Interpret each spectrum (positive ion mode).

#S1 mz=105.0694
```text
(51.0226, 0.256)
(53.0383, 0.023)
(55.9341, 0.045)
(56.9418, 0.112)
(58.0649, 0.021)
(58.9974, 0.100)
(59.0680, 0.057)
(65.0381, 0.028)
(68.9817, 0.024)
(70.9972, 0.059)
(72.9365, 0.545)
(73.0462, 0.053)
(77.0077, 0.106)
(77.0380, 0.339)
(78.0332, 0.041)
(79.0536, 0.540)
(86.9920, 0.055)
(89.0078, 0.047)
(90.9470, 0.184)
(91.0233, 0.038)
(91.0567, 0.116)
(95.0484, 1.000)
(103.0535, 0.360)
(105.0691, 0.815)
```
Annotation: Ion formula probably C8H9+. tR 7.8 min.

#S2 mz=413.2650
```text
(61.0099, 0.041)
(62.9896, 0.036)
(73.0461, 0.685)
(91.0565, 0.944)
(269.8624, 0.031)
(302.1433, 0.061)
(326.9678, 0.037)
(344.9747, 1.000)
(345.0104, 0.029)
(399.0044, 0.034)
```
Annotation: Ion formula probably C24H38NaO4+. This scan alone may not settle the call. Much of the strong signal is not assigned to this ion. tR 7.8 min.

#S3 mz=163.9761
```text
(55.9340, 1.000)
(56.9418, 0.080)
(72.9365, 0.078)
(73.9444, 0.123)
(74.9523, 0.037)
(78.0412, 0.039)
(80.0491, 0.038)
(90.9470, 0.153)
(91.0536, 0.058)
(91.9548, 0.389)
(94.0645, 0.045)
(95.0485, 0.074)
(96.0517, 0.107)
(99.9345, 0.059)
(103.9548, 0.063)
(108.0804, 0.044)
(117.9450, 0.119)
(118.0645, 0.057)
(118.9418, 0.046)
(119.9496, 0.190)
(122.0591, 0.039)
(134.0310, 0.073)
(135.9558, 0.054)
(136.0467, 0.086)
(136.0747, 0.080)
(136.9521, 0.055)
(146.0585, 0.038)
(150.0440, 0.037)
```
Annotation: Reads as inorganic or metal-containing ion. tR 7.8 min.

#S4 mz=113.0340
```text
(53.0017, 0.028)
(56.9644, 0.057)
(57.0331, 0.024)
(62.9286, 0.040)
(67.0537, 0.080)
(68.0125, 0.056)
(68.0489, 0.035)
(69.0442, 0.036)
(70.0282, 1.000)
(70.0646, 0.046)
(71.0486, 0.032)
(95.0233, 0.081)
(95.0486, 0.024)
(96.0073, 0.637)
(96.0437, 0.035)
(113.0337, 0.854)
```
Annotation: [M+H]+ of C4H4N2O2; best candidate, uncertain: Uracil, O=c1cc[nH]c(=O)[nH]1. Class: Diazines. tR 7.9 min.
Peaks:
- 113.0337 C4H5N2O2+ precursor
- 96.0073 C4H2NO2+ loss of NH3
- 95.0233 C4H3N2O+ loss of H2O
- 70.0282 C3H4NO+ loss of HNCO
- 68.0125 C3H2NO+ loss of CH3NO
Structure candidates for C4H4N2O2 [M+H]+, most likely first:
- Uracil, O=c1cc[nH]c(=O)[nH]1, p=0.61
- not listed, p=0.39

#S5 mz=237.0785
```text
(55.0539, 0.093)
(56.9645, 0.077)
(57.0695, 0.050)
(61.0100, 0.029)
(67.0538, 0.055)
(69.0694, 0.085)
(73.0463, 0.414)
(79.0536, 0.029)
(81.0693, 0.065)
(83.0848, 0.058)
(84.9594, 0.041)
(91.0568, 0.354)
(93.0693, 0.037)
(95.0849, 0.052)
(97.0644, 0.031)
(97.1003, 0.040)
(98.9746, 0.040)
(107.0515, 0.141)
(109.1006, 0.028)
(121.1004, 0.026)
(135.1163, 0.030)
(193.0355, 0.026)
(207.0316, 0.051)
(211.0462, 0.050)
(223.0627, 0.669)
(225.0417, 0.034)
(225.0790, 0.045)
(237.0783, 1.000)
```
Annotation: Reads as siloxane background ion. tR 7.8 min.

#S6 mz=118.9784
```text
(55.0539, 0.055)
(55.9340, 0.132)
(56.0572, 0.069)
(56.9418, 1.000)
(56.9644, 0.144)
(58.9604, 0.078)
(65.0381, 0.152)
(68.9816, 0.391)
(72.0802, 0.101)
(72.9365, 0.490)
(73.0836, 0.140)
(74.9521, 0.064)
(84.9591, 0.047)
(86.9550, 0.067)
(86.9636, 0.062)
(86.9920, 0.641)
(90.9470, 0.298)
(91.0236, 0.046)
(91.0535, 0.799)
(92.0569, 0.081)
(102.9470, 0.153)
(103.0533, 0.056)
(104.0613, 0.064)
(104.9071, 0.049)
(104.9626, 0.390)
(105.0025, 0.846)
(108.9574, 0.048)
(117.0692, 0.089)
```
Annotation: Reads as iron adduct ion (FeC2H7O2+). tR 7.9 min.

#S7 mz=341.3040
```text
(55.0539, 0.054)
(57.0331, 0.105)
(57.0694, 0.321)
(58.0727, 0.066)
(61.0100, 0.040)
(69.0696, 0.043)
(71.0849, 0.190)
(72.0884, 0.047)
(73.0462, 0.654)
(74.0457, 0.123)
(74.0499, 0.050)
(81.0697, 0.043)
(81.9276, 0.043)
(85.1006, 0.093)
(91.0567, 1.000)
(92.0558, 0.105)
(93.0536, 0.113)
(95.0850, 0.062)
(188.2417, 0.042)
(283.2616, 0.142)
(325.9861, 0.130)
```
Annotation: Ion formula C21H41O3+; adduct and structure open. This scan alone may not settle the call. Much of the strong signal is not assigned to this ion. tR 7.8 min.

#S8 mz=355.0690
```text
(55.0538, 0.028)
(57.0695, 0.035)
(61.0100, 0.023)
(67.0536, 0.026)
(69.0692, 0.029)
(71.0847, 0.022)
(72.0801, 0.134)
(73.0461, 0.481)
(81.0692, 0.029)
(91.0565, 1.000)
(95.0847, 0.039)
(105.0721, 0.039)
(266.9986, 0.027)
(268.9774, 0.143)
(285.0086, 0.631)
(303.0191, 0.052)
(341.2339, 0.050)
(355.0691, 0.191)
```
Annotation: Reads as siloxane background ion. tR 7.8 min.

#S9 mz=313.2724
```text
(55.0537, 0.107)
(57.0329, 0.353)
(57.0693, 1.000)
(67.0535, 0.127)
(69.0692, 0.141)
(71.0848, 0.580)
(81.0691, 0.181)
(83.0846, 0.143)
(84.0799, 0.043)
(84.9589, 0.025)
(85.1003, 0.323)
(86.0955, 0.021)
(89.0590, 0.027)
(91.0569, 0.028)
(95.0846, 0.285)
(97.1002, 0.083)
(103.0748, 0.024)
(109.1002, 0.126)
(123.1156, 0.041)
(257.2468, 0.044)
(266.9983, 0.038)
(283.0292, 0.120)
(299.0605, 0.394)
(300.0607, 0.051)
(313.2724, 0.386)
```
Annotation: Tentatively the lipid MG 16:0 (C19H38O4, [M+H-H2O]+). tR 7.9 min.
Peaks:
- 313.2724 C19H37O3+ precursor
- 123.1156 C9H15+ loss of C10H22O3
- 109.1002 C8H13+
- 97.1002 C7H13+
- 95.0846 C7H11+
- 85.1003 C6H13+
- 83.0846 C6H11+
- 81.0691 C6H9+
- 71.0848 C5H11+
- 69.0692 C5H9+
- 67.0535 C5H7+
- 57.0693 C4H9+
- 57.0329 C3H5O+
- 55.0537 C4H7+

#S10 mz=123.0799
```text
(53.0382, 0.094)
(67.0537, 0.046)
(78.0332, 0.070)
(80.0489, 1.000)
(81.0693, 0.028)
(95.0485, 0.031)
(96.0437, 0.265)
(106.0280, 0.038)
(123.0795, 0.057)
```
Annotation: Ion formula probably C8H11O+. Another ion of the same compound would help confirm this. Much of the strong signal is not assigned to this ion. tR 7.8 min.

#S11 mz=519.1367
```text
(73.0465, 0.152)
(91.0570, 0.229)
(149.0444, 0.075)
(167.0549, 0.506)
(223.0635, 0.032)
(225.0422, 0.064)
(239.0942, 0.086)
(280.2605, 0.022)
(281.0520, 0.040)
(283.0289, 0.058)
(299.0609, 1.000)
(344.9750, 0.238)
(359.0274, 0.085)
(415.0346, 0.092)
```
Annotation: Reads as siloxane background ion. tR 7.9 min.

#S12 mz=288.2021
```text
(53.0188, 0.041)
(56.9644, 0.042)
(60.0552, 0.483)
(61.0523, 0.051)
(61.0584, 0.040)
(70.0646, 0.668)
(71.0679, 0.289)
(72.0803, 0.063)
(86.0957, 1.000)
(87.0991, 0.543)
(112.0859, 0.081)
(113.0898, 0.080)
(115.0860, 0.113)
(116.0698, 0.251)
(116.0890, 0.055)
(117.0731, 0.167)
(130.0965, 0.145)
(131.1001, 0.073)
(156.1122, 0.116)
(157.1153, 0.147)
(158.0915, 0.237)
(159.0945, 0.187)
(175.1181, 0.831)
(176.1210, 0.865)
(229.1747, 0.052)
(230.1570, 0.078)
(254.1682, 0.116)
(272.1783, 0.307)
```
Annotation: [M+H]+ of C12H25N5O3; a weak lead is isoleucylarginine, CCC(C)C(N)C(=O)NC(CCCN=C(N)N)C(=O)O or something close to it. Class: Carboxylic acids and derivatives. tR 7.8 min.
Peaks:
- 175.1181 C6H15N4O2+ loss of C6H11NO
- 158.0915 C6H12N3O2+ loss of C6H14N2O
- 156.1122 C7H14N3O+ loss of C5H12N2O2
- 130.0965 C5H12N3O+ loss of C7H14N2O2
- 116.0698 C5H10NO2+ loss of C7H16N4O
- 115.0860 C5H11N2O+ loss of C7H15N3O2
- 112.0859 C5H10N3+ loss of C7H16N2O3
- 86.0957 C5H12N+
- 72.0803 C4H10N+
- 70.0646 C4H8N+

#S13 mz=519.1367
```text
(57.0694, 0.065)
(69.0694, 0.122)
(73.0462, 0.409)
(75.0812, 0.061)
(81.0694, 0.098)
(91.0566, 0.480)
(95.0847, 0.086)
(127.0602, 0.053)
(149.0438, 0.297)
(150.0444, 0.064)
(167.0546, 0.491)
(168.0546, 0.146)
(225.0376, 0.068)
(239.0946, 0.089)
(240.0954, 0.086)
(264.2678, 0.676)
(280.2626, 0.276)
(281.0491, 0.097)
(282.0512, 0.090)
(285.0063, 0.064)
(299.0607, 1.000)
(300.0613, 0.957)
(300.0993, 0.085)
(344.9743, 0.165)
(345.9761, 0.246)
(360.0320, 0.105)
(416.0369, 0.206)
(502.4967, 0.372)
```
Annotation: Reads as siloxane background ion. This scan alone may not settle the call. tR 7.9 min.

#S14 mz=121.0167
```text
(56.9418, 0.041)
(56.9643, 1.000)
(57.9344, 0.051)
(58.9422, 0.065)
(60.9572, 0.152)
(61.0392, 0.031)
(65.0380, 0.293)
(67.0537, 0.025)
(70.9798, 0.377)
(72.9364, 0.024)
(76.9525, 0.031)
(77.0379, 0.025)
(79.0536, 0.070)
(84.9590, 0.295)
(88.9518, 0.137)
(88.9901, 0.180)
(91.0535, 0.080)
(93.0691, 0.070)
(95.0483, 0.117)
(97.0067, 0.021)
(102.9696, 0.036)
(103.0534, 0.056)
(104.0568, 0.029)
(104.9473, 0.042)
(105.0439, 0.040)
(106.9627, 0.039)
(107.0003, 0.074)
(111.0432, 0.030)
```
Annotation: Reads as calcium adduct ion (CaC2H9O3+). tR 7.8 min.

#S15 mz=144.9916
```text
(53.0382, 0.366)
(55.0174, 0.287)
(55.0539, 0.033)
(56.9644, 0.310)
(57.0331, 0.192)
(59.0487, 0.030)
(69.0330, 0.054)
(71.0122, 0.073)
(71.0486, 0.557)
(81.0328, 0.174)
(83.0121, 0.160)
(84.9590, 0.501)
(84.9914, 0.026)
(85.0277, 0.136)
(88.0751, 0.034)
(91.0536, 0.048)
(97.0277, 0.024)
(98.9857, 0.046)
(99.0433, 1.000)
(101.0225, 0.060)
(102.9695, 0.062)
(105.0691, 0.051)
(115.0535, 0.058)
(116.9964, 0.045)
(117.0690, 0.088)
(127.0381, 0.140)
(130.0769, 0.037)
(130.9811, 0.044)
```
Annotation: Small ions: 83.0121 C4H3O2+, 71.0122 C3H3O2+. tR 7.8 min.

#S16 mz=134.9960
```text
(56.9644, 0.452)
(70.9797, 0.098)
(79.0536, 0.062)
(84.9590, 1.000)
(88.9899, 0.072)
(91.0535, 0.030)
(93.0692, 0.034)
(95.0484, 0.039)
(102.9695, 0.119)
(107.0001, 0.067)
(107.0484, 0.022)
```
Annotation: Reads as calcium adduct ion (CaC2H7O4+). tR 7.8 min.

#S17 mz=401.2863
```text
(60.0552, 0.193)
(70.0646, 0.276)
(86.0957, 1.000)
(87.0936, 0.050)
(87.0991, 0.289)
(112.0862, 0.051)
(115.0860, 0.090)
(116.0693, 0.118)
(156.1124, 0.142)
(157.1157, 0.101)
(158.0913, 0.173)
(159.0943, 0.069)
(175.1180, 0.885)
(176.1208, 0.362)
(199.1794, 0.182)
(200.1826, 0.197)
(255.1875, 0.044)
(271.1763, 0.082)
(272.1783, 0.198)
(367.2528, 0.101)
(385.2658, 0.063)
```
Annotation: [M+H]+ of C18H36N6O4; probably leucylisoleucylarginine, CCC(C)C(NC(=O)C(N)CC(C)C)C(=O)NC(CCCN=C(N)N)C(=O)O or a near isomer. Class: Polypeptides. tR 7.8 min.
Peaks:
- 199.1794 C11H23N2O+
- 175.1180 C6H15N4O2+
- 158.0913 C6H12N3O2+
- 156.1124 C7H14N3O+
- 116.0693 C5H10NO2+
- 115.0860 C5H11N2O+
- 112.0862 C5H10N3+
- 86.0957 C5H12N+
- 70.0646 C4H8N+

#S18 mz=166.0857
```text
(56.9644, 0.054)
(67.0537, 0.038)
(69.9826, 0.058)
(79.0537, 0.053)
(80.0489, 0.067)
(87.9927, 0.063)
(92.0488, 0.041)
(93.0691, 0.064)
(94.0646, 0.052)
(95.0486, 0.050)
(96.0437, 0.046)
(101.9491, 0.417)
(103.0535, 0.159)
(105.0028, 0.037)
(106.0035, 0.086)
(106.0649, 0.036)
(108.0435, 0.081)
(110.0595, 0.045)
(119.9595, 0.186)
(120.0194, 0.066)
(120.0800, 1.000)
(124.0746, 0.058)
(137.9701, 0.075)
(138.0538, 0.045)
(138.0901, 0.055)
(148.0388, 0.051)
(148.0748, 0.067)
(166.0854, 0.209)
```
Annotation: [M+H]+ of C9H11NO2; best candidate, uncertain: Phenylalanine, NC(Cc1ccccc1)C(=O)O. tR 7.8 min.
Peaks:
- 166.0854 C9H12NO2+ precursor
- 148.0748 C9H10NO+ loss of H2O
- 138.0901 C8H12NO+ loss of CO
- 138.0538 C7H8NO2+ loss of C2H4
- 124.0746 C7H10NO+ loss of C2H2O
- 120.0800 C8H10N+ loss of CH2O2
- 110.0595 C6H8NO+ loss of C3H4O
- 108.0435 C6H6NO+ loss of C3H6O
- 103.0535 C8H7+ loss of CH5NO2
- 96.0437 C5H6NO+ loss of C4H6O
- 95.0486 C6H7O+ loss of C3H5NO
- 94.0646 C6H8N+ loss of C3H4O2
- 93.0691 C7H9+ loss of C2H3NO2
- 92.0488 C6H6N+ loss of C3H6O2
- 80.0489 C5H6N+ loss of C4H6O2
- 79.0537 C6H7+ loss of C3H5NO2
Structure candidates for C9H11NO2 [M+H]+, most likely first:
- Phenylalanine, NC(Cc1ccccc1)C(=O)O, p=0.59
- not listed, p=0.41

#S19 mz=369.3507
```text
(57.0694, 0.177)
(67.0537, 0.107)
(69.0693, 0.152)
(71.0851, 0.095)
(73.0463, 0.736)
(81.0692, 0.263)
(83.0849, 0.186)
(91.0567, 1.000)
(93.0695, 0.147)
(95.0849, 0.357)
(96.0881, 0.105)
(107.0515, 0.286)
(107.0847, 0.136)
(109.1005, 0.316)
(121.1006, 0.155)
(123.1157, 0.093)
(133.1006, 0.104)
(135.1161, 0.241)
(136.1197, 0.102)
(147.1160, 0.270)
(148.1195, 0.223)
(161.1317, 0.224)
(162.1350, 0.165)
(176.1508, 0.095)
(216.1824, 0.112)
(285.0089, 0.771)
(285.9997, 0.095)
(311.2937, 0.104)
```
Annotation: Ion formula C27H45+; adduct and structure open. This scan alone may not settle the call. Much of the strong signal is not assigned to this ion. tR 7.8 min.

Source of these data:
Source: Homo sapiens
Mass spectrometer: Orbitrap Fusion Lumos
Study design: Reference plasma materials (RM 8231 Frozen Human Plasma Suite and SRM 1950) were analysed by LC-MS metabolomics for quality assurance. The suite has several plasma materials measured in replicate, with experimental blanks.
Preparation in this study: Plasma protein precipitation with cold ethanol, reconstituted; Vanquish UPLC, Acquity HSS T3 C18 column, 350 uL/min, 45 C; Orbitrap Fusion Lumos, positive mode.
Sample metadata: extract: cold ethanol protein precipitation; method: C18 HSS T3, positive mode; group: suite 3 material C; material: plasma (NIST RM 8231 suite)
Title: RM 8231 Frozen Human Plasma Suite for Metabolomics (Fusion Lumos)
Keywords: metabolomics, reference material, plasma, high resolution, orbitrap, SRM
